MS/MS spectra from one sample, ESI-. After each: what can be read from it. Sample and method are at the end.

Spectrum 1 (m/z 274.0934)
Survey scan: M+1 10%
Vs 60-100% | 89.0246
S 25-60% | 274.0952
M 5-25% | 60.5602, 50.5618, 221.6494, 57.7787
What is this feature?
Ion C11H16NO7-, likely [M-H]- of C11H17NO7; structure open. This scan alone may not settle the call. Confidence 0.83. Elutes at 266 s. CE 77.
Structure candidates for C11H17NO7 [M-H]-, most likely first: CC(O)=NC1C2OCC(O2)C(O)C1OC(C)C(=O)O: 0.33; CC1(C)OC2OC(C3NC(=O)C(O)C3O)C(O)C2O1: 0.09; CC(=O)NC1C2COC(O2)C(O)C1OC(C)C(=O)O: 0.05; C=CC(=O)OCCOCCNC(=O)COCC(=O)O: 0.03; none of these: 0.50
Annotated peaks: m/z 274.0952 C11H16NO7- (precursor); m/z 89.0246 C3H5O3-

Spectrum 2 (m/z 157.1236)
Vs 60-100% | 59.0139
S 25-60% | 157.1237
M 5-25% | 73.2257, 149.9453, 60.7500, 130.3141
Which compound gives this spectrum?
Ion C9H17O2-, likely [M-H]- of C9H18O2; structure open. This scan alone may not settle the call. Confidence 0.80. The spectrum may be mixed. Elutes at 267 s. CE 77.
Structure candidates for C9H18O2 [M-H]-, most likely first: Heptyl acetate, CCCCCCCOC(C)=O: 0.26; none of these: 0.74
Annotated peaks: m/z 157.1237 C9H17O2- (precursor); m/z 59.0139 C2H3O2- (loss of C7H14)

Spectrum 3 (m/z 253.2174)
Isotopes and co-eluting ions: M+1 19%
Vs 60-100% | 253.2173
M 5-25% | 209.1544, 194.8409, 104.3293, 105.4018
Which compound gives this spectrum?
Ion C16H29O2-, likely [M-H]- of C16H30O2; structure open. This scan alone may not settle the call. Confidence 0.73. Elutes at 267 s. CE 77.
Annotated peaks: m/z 253.2173 C16H29O2- (precursor); m/z 209.1544 C13H21O2- (loss of C3H8)

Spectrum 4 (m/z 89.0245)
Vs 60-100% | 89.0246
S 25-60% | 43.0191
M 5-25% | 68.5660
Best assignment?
The ion is C3H5O3-. This scan alone may not settle the call. Confidence 0.98. Elutes at 267 s. CE 77.
Annotated peaks: m/z 89.0246 C3H5O3- (precursor); m/z 43.0191 C2H3O- (loss of CH2O2)

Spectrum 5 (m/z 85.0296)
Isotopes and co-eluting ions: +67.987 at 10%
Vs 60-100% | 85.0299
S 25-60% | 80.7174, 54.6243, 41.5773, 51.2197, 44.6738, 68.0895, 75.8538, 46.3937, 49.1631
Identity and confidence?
The ion is C4H5O2-. This scan alone may not settle the call. Much of the strong signal is not assigned to this ion. Elutes at 268 s. CE 77.

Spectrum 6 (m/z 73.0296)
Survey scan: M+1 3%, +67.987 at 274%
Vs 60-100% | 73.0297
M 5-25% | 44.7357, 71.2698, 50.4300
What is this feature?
The ion is C3H5O2-. This scan alone may not settle the call. Elutes at 268 s. CE 77.

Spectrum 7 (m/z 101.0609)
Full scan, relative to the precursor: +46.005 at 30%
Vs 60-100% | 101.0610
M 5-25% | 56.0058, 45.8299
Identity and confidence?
Best ion formula, uncertain: C5H9O2-. This scan alone may not settle the call. Elutes at 269 s. CE 77.

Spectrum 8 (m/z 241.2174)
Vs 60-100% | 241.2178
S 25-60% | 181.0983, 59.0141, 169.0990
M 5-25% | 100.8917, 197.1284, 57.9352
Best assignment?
Ion C15H29O2-, likely [M-H]- of C15H30O2; structure open. Much of the strong signal is not assigned to this ion. The spectrum may be mixed. Elutes at 269 s. CE 77.

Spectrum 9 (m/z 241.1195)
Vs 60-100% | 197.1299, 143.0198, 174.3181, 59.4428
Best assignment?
The ion is C11H17N2O4-. This scan alone may not settle the call. The spectrum may be mixed. Elutes at 270 s. CE 77.

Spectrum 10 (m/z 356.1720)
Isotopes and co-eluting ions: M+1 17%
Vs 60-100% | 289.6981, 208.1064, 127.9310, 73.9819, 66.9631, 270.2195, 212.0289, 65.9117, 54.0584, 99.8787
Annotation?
Best ion formula, uncertain: C17H26NO7-. This scan alone may not settle the call. Much of the strong signal is not assigned to this ion. Elutes at 270 s. CE 77.

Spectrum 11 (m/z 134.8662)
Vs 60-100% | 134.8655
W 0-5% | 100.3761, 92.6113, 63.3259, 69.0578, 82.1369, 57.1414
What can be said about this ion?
Reads as inorganic or metal-containing ion. This scan alone may not settle the call. Confidence 0.78. The spectrum may be mixed. Elutes at 270 s. CE 77.

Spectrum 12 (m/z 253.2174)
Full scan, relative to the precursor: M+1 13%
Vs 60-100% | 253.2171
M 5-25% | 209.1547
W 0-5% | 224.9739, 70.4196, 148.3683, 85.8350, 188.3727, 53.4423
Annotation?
The ion is C16H29O2-. This scan alone may not settle the call. Elutes at 271 s. CE 77.

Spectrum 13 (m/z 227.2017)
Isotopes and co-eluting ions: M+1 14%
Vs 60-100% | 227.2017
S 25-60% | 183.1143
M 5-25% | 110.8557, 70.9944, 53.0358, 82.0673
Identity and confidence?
The ion is C14H27O2-. Elutes at 271 s. CE 77.

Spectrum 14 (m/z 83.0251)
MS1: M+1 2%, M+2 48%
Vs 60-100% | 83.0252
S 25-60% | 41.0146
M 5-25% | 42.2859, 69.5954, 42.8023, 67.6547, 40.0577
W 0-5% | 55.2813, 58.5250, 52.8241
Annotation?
The ion is C3H3N2O-. This scan alone may not settle the call. Elutes at 272 s. CE 77.

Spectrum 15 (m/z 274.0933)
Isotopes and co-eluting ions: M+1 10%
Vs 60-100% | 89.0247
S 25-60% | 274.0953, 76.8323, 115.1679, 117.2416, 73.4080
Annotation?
The ion is C11H16NO7-. This scan alone may not settle the call. Elutes at 272 s. CE 77.

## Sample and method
Mass spectrometer: Thermo Orbitrap Exploris 240
Preparation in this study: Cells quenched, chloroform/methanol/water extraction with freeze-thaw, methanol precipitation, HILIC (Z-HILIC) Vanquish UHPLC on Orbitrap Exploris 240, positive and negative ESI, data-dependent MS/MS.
Run type: pooled QC
Sample: material: Bacterial cells
Project: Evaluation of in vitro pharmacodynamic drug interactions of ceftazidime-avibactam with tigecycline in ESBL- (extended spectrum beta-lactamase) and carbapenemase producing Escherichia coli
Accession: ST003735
